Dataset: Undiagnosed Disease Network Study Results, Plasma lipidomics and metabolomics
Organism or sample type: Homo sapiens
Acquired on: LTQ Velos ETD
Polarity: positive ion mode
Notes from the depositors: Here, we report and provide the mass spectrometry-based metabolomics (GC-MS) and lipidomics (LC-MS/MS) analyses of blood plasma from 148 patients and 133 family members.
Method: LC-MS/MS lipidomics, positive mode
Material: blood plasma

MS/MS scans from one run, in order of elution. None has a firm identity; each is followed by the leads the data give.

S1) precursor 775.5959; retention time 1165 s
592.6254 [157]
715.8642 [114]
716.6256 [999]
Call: Best ion formula, uncertain: C42H84N2O8P+. A better scan would help confirm this.

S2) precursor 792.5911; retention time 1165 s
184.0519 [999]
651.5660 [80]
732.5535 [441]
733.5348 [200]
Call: Best ion formula, uncertain: C46H83NO7P+. A better scan would help confirm this.

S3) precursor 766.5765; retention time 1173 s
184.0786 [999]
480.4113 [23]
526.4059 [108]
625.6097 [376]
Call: Best ion formula, uncertain: C44H81NO7P+. A better scan would help confirm this. Some main peaks are unassigned, so the spectrum may be mixed.

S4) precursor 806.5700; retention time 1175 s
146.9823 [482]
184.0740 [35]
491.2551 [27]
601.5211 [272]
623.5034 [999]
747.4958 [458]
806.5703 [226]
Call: Likely the lipid PC 36:3 (C44H82NO8P, [M+Na]+).
Annotated peaks: m/z 806.5703 C44H82NNaO8P+ precursor | m/z 747.4958 C41H73NaO8P+ (loss of C3H9N) | m/z 146.9823 C2H5NaO4P+

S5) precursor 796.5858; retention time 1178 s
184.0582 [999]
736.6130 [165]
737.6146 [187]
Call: Best ion formula, uncertain: C45H83NO8P+.

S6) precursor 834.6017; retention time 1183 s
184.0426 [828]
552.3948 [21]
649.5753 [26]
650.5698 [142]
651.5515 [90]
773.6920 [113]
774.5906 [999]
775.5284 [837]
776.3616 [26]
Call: Best ion formula, uncertain: C48H85NO8P+. A better scan would help confirm this.

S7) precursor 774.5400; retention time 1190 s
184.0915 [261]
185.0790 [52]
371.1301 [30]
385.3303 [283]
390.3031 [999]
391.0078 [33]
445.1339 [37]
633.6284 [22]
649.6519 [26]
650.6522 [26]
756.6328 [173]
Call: Best ion formula, uncertain: C45H77NO7P+. A better scan would help confirm this.
Annotated peaks: m/z 390.3031 C24H40NO3+ | m/z 385.3303 C23H45O4+

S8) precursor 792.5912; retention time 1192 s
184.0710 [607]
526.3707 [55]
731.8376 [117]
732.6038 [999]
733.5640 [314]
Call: Likely formula C46H82NO7P ([M+H]+, ion C46H83NO7P+).

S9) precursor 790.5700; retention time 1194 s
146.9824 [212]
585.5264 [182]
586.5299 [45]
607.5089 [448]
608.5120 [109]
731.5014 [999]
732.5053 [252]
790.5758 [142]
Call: Likely formula C44H82NO7P ([M+Na]+, ion C44H82NNaO7P+). Class: Glycerophospholipids.
Annotated peaks: m/z 790.5758 C44H82NNaO7P+ precursor | m/z 731.5014 C41H73NaO7P+ (loss of C3H9N) | m/z 146.9824 C2H5NaO4P+

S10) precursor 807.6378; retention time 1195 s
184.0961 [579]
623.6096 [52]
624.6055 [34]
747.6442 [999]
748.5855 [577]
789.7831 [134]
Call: Best ion formula, uncertain: C47H88N2O6P+. A better scan would help confirm this.
Annotated peaks: m/z 748.5855 C44H81N2O5P+• | m/z 623.6096 C39H79N2O3+ | m/z 184.0961 C9H14NO3+

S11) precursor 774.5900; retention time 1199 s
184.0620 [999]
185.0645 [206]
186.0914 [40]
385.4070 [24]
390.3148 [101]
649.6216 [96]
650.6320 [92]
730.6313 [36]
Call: Best ion formula, uncertain: C46H80NO8+. A better scan would help confirm this.

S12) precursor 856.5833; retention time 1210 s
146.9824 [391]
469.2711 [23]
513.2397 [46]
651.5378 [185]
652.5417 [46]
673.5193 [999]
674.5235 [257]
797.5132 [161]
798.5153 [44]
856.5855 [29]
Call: Tentatively the lipid PC 40:6 (C48H84NO8P, [M+Na]+).
Annotated peaks: m/z 856.5855 C48H84NNaO8P+ precursor | m/z 797.5132 C45H75NaO8P+ (loss of C3H9N) | m/z 651.5378 C43H71O4+ | m/z 513.2397 C27H39NaO6P+ | m/z 146.9824 C2H5NaO4P+

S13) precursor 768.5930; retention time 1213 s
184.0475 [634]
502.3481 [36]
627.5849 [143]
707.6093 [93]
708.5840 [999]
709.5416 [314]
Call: Best ion formula, uncertain: C44H83NO7P+. A better scan would help confirm this.
Annotated peaks: m/z 709.5416 C41H76NO6P+• | m/z 708.5840 C43H81O5P+• | m/z 627.5849 C39H80O3P+

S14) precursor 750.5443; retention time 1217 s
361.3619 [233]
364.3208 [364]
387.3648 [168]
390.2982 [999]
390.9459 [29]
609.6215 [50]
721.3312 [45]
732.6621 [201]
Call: The ion is C43H77NO7P+. A better scan would help confirm this.

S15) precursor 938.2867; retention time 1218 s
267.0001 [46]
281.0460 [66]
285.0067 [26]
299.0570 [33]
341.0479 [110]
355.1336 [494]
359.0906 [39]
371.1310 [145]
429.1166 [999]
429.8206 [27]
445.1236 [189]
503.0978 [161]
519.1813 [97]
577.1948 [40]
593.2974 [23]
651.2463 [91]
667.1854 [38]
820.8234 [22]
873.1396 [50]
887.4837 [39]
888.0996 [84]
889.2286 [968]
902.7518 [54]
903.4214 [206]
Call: Reads as siloxane background ion. A better scan would help confirm this.

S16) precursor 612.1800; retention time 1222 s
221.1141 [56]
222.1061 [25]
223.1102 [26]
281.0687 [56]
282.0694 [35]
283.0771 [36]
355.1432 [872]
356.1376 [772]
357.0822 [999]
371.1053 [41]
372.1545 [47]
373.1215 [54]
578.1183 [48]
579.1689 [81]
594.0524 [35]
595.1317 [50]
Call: Reads as siloxane background ion. A better scan would help confirm this.

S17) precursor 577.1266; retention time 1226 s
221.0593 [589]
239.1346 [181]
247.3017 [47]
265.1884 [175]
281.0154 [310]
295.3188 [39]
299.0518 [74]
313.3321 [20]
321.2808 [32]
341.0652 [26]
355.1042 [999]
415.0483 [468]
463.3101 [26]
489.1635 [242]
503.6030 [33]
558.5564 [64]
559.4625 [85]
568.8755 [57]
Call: Reads as siloxane background ion. A better scan would help confirm this.

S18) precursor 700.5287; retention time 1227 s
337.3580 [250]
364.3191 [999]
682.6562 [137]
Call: Best ion formula, uncertain: C39H75NO7P+. A better scan would help confirm this.

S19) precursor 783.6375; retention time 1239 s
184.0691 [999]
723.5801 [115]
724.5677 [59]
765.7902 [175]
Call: Best ion formula, uncertain: C45H88N2O6P+.
